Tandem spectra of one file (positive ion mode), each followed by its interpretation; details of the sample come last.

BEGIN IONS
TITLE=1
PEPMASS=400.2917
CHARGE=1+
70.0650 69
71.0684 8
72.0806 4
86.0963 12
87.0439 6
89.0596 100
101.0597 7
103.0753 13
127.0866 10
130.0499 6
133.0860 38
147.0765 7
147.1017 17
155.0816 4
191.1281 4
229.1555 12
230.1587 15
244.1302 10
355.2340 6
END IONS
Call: Composition C18H42NO8+; not identified further. Class: Organooxygen compounds. A better scan would help confirm this. (p = 0.96). RT 4.0 min.
Peaks: 355.2340 C16H35O8+ | 191.1281 C9H19O4+ | 147.1017 C7H15O3+ | 103.0753 C5H11O2+ | 101.0597 C5H9O2+ | 89.0596 C4H9O2+ | 87.0439 C4H7O2+

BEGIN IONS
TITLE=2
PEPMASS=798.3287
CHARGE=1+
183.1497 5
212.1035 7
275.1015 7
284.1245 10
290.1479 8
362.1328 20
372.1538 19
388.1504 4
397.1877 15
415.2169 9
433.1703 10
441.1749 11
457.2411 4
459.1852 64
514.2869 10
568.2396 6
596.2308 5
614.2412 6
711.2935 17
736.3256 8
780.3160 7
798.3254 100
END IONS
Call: C35H49N7NaO13+; most likely C35H49N7O13 as [M+Na]+. No structure assigned. This ion alone may not settle the call. (p = 0.74). RT 4.0 min.
Peaks: 798.3254 C35H49N7NaO13+ precursor | 780.3160 C35H47N7NaO12+ | 711.2935 C32H44N6NaO11+ | 290.1479 C13H21N3NaO3+ | 212.1035 C9H14N3O3+ | 183.1497 C10H19N2O+

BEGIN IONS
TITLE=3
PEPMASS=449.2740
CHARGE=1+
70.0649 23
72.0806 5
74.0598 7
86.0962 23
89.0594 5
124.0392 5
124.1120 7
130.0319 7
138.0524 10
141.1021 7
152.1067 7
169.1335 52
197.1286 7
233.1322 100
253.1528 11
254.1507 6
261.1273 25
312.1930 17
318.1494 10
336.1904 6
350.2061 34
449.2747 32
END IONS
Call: C21H38N4NaO5+; most likely C21H38N4O5 as [M+Na]+. No structure assigned. (p = 0.84). RT 3.9 min.
Peaks: 449.2747 C21H38N4NaO5+ precursor | 336.1904 C15H27N3NaO4+ | 253.1528 C11H22N2NaO3+ | 233.1322 C18H17+ | 197.1286 C10H17N2O2+ | 169.1335 C9H17N2O+ | 152.1067 C9H14NO+ | 141.1021 C7H13N2O+ | 138.0524 C5H9NNaO2+ | 124.1120 C8H14N+ | 124.0392 C6H6NO2+ | 86.0962 C5H12N+ | 74.0598 C3H8NO+ | 72.0806 C4H10N+ | 70.0649 C4H8N+

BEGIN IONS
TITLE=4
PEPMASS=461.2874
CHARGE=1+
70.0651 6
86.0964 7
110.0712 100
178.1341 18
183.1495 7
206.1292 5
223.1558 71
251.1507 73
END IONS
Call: Small ions: 110.0712 C5H8N3+, 86.0964 C5H12N+, 70.0651 C4H8N+. Commonly read as 110.0712 (histidine immonium), though other structures fit. Candidate ion formulas, none certain: C23H37N6O4+ 0.14. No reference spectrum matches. RT 4.0 min.

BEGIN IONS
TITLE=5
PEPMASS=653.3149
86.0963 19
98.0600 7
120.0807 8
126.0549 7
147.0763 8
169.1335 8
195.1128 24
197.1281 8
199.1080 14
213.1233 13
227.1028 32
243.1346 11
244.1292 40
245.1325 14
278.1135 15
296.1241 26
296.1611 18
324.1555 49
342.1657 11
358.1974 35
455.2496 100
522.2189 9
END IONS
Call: C29H45N6O11+; most likely C29H44N6O11 as [M+H]+. No structure assigned. A better scan would help confirm this. (p = 0.75). RT 4.0 min.
Peaks: 522.2189 C23H32N5O9+ | 358.1974 C16H28N3O6+ | 342.1657 C15H24N3O6+ | 324.1555 C15H22N3O5+ | 296.1611 C14H22N3O4+ | 296.1241 C13H18N3O5+ | 278.1135 C13H16N3O4+ | 244.1292 C10H18N3O4+ | 227.1028 C10H15N2O4+ | 213.1233 C10H17N2O3+ | 199.1080 C9H15N2O3+ | 197.1281 C10H17N2O2+ | 195.1128 C10H15N2O2+ | 169.1335 C9H17N2O+ | 147.0763 C5H11N2O3+ | 126.0549 C6H8NO2+ | 120.0807 C8H10N+ | 98.0600 C5H8NO+ | 86.0963 C5H12N+

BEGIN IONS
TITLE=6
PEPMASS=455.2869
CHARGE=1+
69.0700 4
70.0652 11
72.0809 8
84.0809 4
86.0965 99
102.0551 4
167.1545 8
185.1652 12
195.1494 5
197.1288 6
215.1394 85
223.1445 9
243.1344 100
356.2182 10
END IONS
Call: C22H39N4O6+; most likely C22H38N4O6 as [M+H]+. No structure assigned. Class: Carboxylic acids and derivatives. (p = 0.80). RT 4.0 min.
Peaks: 356.2182 C17H30N3O5+ | 243.1344 C11H19N2O4+ | 223.1445 C12H19N2O2+ | 215.1394 C10H19N2O3+ | 197.1288 C10H17N2O2+ | 195.1494 C11H19N2O+ | 185.1652 C10H21N2O+ | 167.1545 C10H19N2+ | 102.0551 C4H8NO2+ | 86.0965 C5H12N+ | 84.0809 C5H10N+ | 72.0809 C4H10N+ | 70.0652 C4H8N+ | 69.0700 C5H9+
Ranked candidates for C22H38N4O6 [M+H]+: CCC(C)C1NC(=O)C(CCC(=O)O)NC(=O)C(C(C)CC)NC(=O)C(C(C)C)NC1=O (in silico): 0.05 | CCC(C)C1NC(=O)C(CCC(=O)O)NC(=O)C(C(C)C)NC(=O)C(C(C)CC)NC1=O (in silico): 0.03 | CCC(C)C1NC(=O)C(CCC(=O)O)NC(=O)C(CC(C)C)NC(=O)C(C(C)C)NC1=O (in silico): 0.03 | something else: 0.89

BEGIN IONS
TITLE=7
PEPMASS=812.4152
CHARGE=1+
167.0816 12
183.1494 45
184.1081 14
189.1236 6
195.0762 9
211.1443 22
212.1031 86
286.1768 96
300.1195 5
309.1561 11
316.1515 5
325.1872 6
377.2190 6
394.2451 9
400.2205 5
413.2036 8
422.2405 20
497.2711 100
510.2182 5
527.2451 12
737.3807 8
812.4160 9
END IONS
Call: C35H58N9O13+; most likely C35H57N9O13 as [M+H]+. No structure assigned. (p = 0.82). RT 4.0 min.
Peaks: 812.4160 C35H58N9O13+ precursor | 737.3807 C33H53N8O11+ | 212.1031 C9H14N3O3+ | 211.1443 C11H19N2O2+ | 195.0762 C9H11N2O3+ | 189.1236 C8H17N2O3+ | 184.1081 C8H14N3O2+ | 183.1494 C10H19N2O+ | 167.0816 C8H11N2O2+

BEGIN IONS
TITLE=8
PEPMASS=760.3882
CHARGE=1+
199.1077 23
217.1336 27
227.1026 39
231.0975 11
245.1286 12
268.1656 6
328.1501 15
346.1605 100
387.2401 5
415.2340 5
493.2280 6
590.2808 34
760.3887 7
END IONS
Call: C36H54N7O11+; most likely C36H53N7O11 as [M+H]+. No structure assigned. Class: Polypeptides. A better scan would help confirm this. (p = 0.84). RT 4.0 min.
Peaks: 760.3887 C36H54N7O11+ precursor | 387.2401 C21H31N4O3+ | 328.1501 C14H22N3O6+ | 268.1656 C13H22N3O3+ | 245.1286 C14H17N2O2+ | 231.0975 C9H15N2O5+ | 227.1026 C10H15N2O4+ | 217.1336 C13H17N2O+ | 199.1077 C9H15N2O3+

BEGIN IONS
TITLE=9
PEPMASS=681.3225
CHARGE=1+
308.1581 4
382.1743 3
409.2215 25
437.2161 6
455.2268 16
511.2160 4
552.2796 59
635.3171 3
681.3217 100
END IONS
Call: Tentatively CC(NC(=O)C(N)C(C)C)C(=O)N1CCCC1C(=O)NC(Cc1ccccc1)C(=O)N1CCCC1C(=O)NC(CCC(=O)O)C(=O)O or a related isomer (C32H46N6O9, [M+Na]+). (p = 0.51). RT 4.0 min.
Peaks: 681.3217 C32H46N6NaO9+ precursor | 635.3171 C31H44N6NaO7+ | 552.2796 C27H39N5NaO6+ | 382.1743 C19H25N3NaO4+ | 308.1581 C13H23N3NaO4+
Ranked candidates for C32H46N6O9 [M+Na]+: CC(NC(=O)C(N)C(C)C)C(=O)N1CCCC1C(=O)NC(Cc1ccccc1)C(=O)N1CCCC1C(=O)NC(CCC(=O)O)C(=O)O: 0.35 | something else: 0.65

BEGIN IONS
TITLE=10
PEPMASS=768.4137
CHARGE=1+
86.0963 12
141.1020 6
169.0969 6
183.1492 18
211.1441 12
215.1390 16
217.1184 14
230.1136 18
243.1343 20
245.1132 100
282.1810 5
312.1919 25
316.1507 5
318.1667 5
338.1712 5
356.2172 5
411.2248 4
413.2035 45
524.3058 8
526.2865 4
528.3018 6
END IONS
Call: Best ion formula, uncertain: C35H58N7O12+. A better scan would help confirm this. (p = 0.62). RT 4.0 min.
Peaks: 411.2248 C19H31N4O6+ | 356.2172 C17H30N3O5+ | 312.1919 C15H26N3O4+ | 282.1810 C14H24N3O3+ | 245.1132 C10H17N2O5+ | 243.1343 C11H19N2O4+ | 230.1136 C9H16N3O4+ | 217.1184 C9H17N2O4+ | 215.1390 C10H19N2O3+ | 211.1441 C11H19N2O2+ | 183.1492 C10H19N2O+ | 169.0969 C8H13N2O2+ | 141.1020 C7H13N2O+ | 86.0963 C5H12N+

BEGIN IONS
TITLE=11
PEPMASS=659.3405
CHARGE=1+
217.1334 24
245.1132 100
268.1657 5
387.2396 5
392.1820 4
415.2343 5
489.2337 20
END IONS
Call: [M+H]+ of C32H46N6O9; probably CC(NC(=O)C(N)C(C)C)C(=O)N1CCCC1C(=O)NC(Cc1ccccc1)C(=O)N1CCCC1C(=O)NC(CCC(=O)O)C(=O)O or a near isomer. Class: Carboxylic acids and derivatives. (p = 0.79). RT 4.0 min.
Peaks: 489.2337 C24H33N4O7+ | 392.1820 C19H26N3O6+ | 268.1657 C13H22N3O3+ | 245.1132 C10H17N2O5+ | 217.1334 C13H17N2O+
Ranked candidates for C32H46N6O9 [M+H]+: CC(NC(=O)C(N)C(C)C)C(=O)N1CCCC1C(=O)NC(Cc1ccccc1)C(=O)N1CCCC1C(=O)NC(CCC(=O)O)C(=O)O: 0.79 | something else: 0.21

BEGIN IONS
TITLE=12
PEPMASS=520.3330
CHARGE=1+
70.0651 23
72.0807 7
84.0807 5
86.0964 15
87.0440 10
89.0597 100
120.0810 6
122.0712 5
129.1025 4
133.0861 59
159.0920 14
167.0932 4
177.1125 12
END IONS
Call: Best ion formula, uncertain: C22H50NO12+. (p = 0.79). RT 4.0 min.
Peaks: 177.1125 C8H17O4+ | 89.0597 C4H9O2+ | 87.0440 C4H7O2+

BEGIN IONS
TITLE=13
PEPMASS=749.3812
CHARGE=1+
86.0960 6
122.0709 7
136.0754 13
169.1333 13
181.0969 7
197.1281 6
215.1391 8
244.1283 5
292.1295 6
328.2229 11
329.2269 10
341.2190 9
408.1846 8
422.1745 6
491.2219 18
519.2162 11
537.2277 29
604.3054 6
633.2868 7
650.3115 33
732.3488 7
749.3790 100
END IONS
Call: C32H54N8NaO11+; most likely C32H54N8O11 as [M+Na]+. No structure assigned. This ion alone may not settle the call. (p = 0.83). RT 3.9 min.
Peaks: 749.3790 C32H54N8NaO11+ precursor | 650.3115 C27H45N7NaO10+ | 604.3054 C26H43N7NaO8+ | 215.1391 C10H19N2O3+ | 197.1281 C10H17N2O2+ | 181.0969 C9H13N2O2+ | 169.1333 C9H17N2O+ | 136.0754 C8H10NO+ | 122.0709 C6H8N3+ | 86.0960 C5H12N+

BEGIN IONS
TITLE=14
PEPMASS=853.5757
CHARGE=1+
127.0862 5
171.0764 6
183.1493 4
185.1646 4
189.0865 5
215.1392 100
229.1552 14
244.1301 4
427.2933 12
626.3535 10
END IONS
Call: Best ion formula, uncertain: C42H77N8O10+. This ion alone may not settle the call. (p = 0.67). RT 3.9 min.
Peaks: 626.3535 C28H48N7O9+ | 229.1552 C11H21N2O3+ | 215.1392 C10H19N2O3+ | 189.0865 C7H13N2O4+ | 185.1646 C10H21N2O+ | 183.1493 C10H19N2O+ | 171.0764 C7H11N2O3+ | 127.0862 C6H11N2O+

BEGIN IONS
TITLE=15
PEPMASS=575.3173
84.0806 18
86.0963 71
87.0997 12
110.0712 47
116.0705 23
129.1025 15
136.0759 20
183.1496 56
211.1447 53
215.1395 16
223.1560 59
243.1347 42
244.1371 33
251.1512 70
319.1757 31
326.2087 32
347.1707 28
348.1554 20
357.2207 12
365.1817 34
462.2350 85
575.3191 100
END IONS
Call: C26H44N6NaO7+; most likely C26H44N6O7 as [M+Na]+. No structure assigned. A better scan would help confirm this. (p = 0.70). RT 4.0 min.
Peaks: 575.3191 C26H44N6NaO7+ precursor | 365.1817 C17H25N4O5+ | 348.1554 C17H22N3O5+ | 244.1371 C7H19N5NaO3+ | 223.1560 C11H19N4O+ | 215.1395 C10H19N2O3+ | 211.1447 C11H19N2O2+ | 183.1496 C10H19N2O+ | 136.0759 C8H10NO+ | 129.1025 C6H13N2O+ | 116.0705 C5H10NO2+ | 110.0712 C5H8N3+ | 86.0963 C5H12N+ | 84.0806 C5H10N+

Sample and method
Species: Escherichia coli
MS platform: Orbitrap ID-X
This injection: method: Orbitrap ID-X LC-MS/MS; extract: XAD resin
Project: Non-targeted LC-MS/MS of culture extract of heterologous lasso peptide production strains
